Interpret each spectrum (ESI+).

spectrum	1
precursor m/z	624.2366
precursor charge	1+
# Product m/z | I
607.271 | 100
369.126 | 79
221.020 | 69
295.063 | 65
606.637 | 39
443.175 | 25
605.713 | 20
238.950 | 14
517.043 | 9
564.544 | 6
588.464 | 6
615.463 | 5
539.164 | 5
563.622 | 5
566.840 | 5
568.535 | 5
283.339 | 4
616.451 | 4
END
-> Likely siloxane background ion. A better scan would help confirm this. Elutes at 84.1 min.

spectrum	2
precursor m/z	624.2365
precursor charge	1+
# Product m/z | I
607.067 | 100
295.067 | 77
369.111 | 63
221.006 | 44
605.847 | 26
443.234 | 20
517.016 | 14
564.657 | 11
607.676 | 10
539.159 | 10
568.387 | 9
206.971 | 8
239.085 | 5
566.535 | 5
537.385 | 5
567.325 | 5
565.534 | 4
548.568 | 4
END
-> Likely siloxane background ion. A better scan would help confirm this. Elutes at 85.1 min.

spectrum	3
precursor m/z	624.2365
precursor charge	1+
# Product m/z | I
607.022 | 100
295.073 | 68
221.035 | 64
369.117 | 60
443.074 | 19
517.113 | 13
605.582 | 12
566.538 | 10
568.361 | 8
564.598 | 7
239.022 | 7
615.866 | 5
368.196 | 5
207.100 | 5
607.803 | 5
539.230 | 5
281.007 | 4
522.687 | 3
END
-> Likely siloxane background ion. A better scan would help confirm this. Elutes at 88.5 min.

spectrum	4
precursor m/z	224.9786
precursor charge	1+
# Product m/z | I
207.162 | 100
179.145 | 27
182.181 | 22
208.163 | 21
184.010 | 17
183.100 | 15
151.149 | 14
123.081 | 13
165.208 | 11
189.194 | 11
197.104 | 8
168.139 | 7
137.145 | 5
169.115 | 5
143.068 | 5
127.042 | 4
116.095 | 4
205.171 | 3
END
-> No confident match or formula. Elutes at 90.0 min.

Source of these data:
Organism: Homo sapiens
Acquired on: LTQ Orbitrap Velos
Run details: material: Calu-3 2B4 cells; method: lipidomics, positive mode; treatment: MERS-CoV delta16 mutant infection; time: 18 hours
Project: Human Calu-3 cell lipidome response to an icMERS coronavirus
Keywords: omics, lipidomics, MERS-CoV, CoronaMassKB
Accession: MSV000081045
